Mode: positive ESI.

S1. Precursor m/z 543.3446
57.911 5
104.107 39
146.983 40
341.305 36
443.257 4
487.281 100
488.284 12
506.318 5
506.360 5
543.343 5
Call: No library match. No confident formula. Neutral losses: C4H8 to 487.281. By mass alone: 104.107 C5H14NO+. RT = 8.0 min

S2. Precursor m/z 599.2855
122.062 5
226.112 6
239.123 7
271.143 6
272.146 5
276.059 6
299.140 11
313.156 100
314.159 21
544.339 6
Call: C34H39N4O6+; most likely C34H38N4O6 as [M+H]+. No structure assigned. Estimated probability 0.93. RT = 8.0 min.
Peak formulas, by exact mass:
- 239.123 C8H19N2O6+
- 271.143 C16H19N2O2+
- 299.140 C17H19N2O3+
- 313.156 C18H21N2O3+
Possible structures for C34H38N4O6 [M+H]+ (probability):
- C=CC1=C(C)C(=O)NC1=Cc1[nH]c(C(C)c2[nH]c(C=C3NC(=O)C(C)=C3C=C)c(C)c2CCC(=O)O)c(CCC(=O)O)c1C (0.08)
- C=CC1=C(C)C(=Cc2[nH]c(Cc3[nH]c(C=C4NC(=O)C(C)=C4C=C)c(C)c3CCC(=O)O)c(CCC(=O)OC)c2C)NC1=O (0.05)
- C=CC1=C(C)C(=Cc2[nH]c(Cc3[nH]c(C=C4NC(=O)C(C)=C4C=C)c(C)c3CCC(=O)OC)c(CCC(=O)O)c2C)NC1=O (0.04)
- C=CC1=C(C)C(=O)NC1=Cc1[nH]c(Cc2[nH]c(C=C3NC(=O)C(C)=C3C=C)c(C)c2CCC(=O)OC)c(CCC(=O)O)c1C (0.04)
- C=CC1=C(C)C(=Cc2[nH]c(C(C)c3[nH]c(C=C4NC(=O)C(C)=C4C=C)c(C)c3CCC(=O)O)c(CCC(=O)O)c2C)NC1=O (in silico) (0.03)
- not listed (0.76)

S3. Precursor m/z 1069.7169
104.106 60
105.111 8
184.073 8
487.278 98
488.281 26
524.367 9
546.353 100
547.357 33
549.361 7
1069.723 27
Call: Ion formula C52H108N2NaO14P2+; adduct and structure open. RT = 8.0 min

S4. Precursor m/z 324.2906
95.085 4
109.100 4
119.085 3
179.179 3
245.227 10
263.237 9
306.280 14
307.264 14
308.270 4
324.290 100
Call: C20H38NO2+; most likely C20H37NO2 as [M+H]+. No structure assigned. Estimated probability 0.93. RT = 8.0 min.
Peak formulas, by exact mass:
- 95.085 C7H11+
- 119.085 C9H11+
- 179.179 C13H23+
- 245.227 C18H29+ loss of C2H9NO2
- 263.237 C18H31O+ loss of C2H7NO
- 306.280 C20H36NO+ loss of H2O
- 307.264 C20H35O2+ loss of NH3
- 324.290 C20H38NO2+ (precursor)

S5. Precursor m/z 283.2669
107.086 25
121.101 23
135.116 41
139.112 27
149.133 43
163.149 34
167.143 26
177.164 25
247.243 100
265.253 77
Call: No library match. No confident formula. RT = 8.1 min

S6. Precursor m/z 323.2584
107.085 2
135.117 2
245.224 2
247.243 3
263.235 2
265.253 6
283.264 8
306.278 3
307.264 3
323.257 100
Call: Ion formula C20H35O3+; adduct and structure open. This scan alone may not settle the call. Estimated probability 0.91. RT = 8.1 min.
Peak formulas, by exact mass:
- 107.085 C8H11+
- 135.117 C10H15+
- 247.243 C18H31+ loss of C2H4O3
- 265.253 C18H33O+ loss of C2H2O2
- 323.257 C20H35O3+ (precursor)

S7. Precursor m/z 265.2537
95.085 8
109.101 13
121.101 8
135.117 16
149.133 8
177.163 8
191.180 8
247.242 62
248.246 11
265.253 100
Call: C18H33O+; most likely C18H34O2 as [M+H-H2O]+. No structure assigned. Estimated probability 0.80. RT = 8.1 min.
Peak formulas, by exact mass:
- 95.085 C7H11+
- 109.101 C8H13+
- 121.101 C9H13+
- 135.117 C10H15+
- 149.133 C11H17+
- 177.163 C13H21+ loss of C5H12O
- 191.180 C14H23+ loss of C4H10O
- 247.242 C18H31+ loss of H2O
- 265.253 C18H33O+ (precursor)

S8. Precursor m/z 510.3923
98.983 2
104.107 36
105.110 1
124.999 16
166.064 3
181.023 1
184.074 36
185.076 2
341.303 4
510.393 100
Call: Likely the lipid LPC O-18:0 (C26H56NO6P, [M+H]+). Estimated probability 0.76. RT = 8.2 min.
Peak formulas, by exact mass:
- 104.107 C5H14NO+
- 124.999 C2H6O4P+
- 184.074 C5H15NO4P+
- 510.393 C26H57NO6P+ (precursor)

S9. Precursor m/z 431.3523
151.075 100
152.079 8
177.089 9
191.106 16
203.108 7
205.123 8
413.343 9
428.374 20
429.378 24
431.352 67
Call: Tentative composition C28H47O3+. Estimated probability 0.59. RT = 8.6 min.
Peak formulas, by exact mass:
- 151.075 C9H11O2+
- 191.106 C12H15O2+
- 205.123 C13H17O2+
- 413.343 C28H45O2+ loss of H2O
- 431.352 C28H47O3+ (precursor)
Possible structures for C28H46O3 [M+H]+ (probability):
- Cc1c(O)cc2c(c1C)OC(C)(CCCC(C)CCCC(C)CCCC(C)C)CC2=O (0.08)
- Cc1cc(O)c(C=O)c2c1OC(C)(CCCC(C)CCCC(C)CCCC(C)C)CC2 (0.05)
- Cc1c(O)cc2c(c1C=O)OC(C)(CCCC(C)CCCC(C)CCCC(C)C)CC2 (0.05)
- Cc1c(O)cc2c(c1C)OC(C)(C(=O)CCC(C)CCCC(C)CCCC(C)C)CC2 (in silico) (0.03)
- not listed (0.79)

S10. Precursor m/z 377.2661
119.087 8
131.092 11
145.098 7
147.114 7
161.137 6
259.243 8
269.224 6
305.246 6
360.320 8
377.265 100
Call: Tentative composition C21H38NaO4+. RT = 8.6 min

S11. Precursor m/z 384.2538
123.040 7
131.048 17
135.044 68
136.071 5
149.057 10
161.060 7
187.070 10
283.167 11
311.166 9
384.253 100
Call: Ion formula C24H34NO3+; adduct and structure open. Likely class: Benzodioxoles. This scan alone may not settle the call. Estimated probability 0.98. RT = 8.7 min.
Peak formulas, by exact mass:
- 135.044 C8H7O2+
- 161.060 C10H9O2+
- 311.166 C20H23O3+ loss of C4H11N
- 384.253 C24H34NO3+ (precursor)

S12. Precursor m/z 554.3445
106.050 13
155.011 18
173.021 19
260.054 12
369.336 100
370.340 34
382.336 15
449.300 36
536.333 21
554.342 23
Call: Likely the lipid LPS 20:0 (C26H52NO9P, [M+H]+). Estimated probability 0.75. RT = 8.7 min.
Peak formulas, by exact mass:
- 106.050 C3H8NO3+
- 155.011 C3H8O5P+
- 173.021 C3H10O6P+
- 369.336 C23H45O3+
- 449.300 C23H46O6P+
- 536.333 C26H51NO8P+ loss of H2O
- 554.342 C26H53NO9P+ (precursor)

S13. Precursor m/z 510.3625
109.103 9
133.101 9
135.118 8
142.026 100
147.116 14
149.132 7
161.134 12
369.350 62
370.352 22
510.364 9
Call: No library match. No confident formula. By mass alone: 149.132 C11H17+, 133.101 C10H13+. RT = 8.8 min

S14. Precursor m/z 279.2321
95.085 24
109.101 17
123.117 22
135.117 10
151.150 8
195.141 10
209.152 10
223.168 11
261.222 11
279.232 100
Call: Ion formula C18H31O2+; adduct and structure open. This scan alone may not settle the call. RT = 8.9 min

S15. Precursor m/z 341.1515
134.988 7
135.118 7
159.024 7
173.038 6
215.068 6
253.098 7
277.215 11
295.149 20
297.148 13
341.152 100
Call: Tentative composition C18H26ClO4+. This scan alone may not settle the call. RT = 8.9 min

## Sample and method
Source: Homo sapiens
Acquired on: maXis
Study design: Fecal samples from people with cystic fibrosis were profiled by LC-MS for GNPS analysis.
Material: feces
Clinical group: cystic fibrosis
Dataset: CF Fecal study
